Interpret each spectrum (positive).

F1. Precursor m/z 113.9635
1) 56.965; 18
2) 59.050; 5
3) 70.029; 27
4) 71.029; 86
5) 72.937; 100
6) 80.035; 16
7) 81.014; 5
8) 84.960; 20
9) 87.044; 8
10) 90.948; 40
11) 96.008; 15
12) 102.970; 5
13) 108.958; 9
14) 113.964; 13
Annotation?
Reads as iron adduct ion (FeC2H4NO+). A better scan would help confirm this. (p = 0.95). Retention time: 2.6 min.

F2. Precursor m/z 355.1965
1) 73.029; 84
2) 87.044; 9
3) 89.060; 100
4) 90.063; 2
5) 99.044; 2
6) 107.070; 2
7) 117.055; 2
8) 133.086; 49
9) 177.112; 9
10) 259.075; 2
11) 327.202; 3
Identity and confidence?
C15H31O9+; most likely C15H30O9 as [M+H]+. No structure assigned. (p = 0.71). Retention time: 2.6 min.
Possible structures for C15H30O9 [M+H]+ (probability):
- O=C(O)CCOCCOCCOCCOCCOCCOCCO (0.27)
- O=COCCOCCOCCOCCOCCOCCOCCO (in silico) (0.12)
- something else (0.61)
Fragment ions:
- 73.029 C3H5O2+
- 87.044 C4H7O2+
- 89.060 C4H9O2+
- 177.112 C8H17O4+

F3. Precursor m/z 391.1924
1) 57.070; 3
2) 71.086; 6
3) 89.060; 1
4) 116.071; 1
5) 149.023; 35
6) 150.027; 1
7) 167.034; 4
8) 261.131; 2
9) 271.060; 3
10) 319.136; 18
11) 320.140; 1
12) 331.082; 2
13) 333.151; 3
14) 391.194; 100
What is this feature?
C16H32NaO9+; most likely C16H32O9 as [M+Na]+. No structure assigned. Another ion of the same compound would help confirm this. (p = 0.77). Retention time: 2.7 min.
Fragment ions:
- 57.070 C4H9+
- 71.086 C5H11+
- 89.060 C4H9O2+
- 149.023 C8H5O3+
- 167.034 C8H7O4+
- 261.131 C10H22NaO6+
- 319.136 C12H24NaO8+ loss of C4H8O
- 333.151 C13H26NaO8+ loss of C3H6O
- 391.194 precursor

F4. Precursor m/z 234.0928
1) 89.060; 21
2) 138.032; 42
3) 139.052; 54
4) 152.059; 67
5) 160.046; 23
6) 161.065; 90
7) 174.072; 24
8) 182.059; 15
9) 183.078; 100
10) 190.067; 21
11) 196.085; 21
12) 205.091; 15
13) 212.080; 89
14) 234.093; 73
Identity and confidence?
Losses from the precursor: C2H4O2 to 174.072. Formula: undetermined. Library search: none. Retention time: 2.6 min.

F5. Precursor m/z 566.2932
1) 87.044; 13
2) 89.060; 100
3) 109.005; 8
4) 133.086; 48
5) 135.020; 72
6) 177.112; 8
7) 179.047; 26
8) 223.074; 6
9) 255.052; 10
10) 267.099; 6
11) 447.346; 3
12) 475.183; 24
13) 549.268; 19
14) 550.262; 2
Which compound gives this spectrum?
Losses from the precursor: NH3 to 549.268. Fragments with one fitting formula: 89.060 C4H9O2+, 87.044 C4H7O2+. Commonly read as 89.060 (polyethylene glycol unit), though other structures fit. Tentative formulas, best first: C27H45NNaO10+, score 0.32. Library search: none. Retention time: 2.6 min.

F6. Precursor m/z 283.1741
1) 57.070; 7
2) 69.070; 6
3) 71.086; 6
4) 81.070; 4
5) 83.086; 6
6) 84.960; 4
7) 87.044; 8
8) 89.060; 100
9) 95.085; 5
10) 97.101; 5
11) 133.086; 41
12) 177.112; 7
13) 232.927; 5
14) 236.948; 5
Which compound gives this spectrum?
Likely Hexaethylene glycol, OCCOCCOCCOCCOCCOCCO or a close isomer (C12H26O7, [M+H]+). (p = 0.85). Retention time: 2.6 min.
Possible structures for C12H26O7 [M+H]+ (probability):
- Hexaethylene glycol, OCCOCCOCCOCCOCCOCCO (0.47)
- something else (0.53)
Fragment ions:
- 57.070 C4H9+
- 69.070 C5H9+
- 71.086 C5H11+
- 81.070 C6H9+
- 83.086 C6H11+
- 87.044 C4H7O2+
- 89.060 C4H9O2+
- 95.085 C7H11+
- 97.101 C7H13+
- 177.112 C8H17O4+

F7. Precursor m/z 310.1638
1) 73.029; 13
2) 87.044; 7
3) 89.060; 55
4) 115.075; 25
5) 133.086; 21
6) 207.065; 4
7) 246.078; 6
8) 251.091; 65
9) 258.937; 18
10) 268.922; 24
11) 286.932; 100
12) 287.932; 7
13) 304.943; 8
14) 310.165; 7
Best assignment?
Ion formula probably C16H24NO5+. (p = 0.69). Retention time: 2.6 min.
Fragment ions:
- 73.029 C3H5O2+
- 87.044 C4H7O2+
- 89.060 C4H9O2+
- 115.075 C6H11O2+
- 207.065 C11H11O4+
- 251.091 C13H15O5+ loss of C3H9N
- 310.165 precursor

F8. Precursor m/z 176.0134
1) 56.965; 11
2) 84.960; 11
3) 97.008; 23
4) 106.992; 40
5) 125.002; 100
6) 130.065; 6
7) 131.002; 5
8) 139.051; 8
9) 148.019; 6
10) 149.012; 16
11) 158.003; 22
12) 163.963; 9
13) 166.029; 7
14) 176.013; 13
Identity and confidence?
Reads as calcium adduct ion (CaC6H6N3O+). (p = 0.83). Retention time: 2.7 min.

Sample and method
Organism or sample type: Homo sapiens
Acquired on: Q Exactive
Study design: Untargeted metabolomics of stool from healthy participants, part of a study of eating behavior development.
Clinical group: healthy
Material: stool
Method: C18 RP-UHPLC, Q Exactive, positive mode
Extract: ethanol-water (9:1)
Title: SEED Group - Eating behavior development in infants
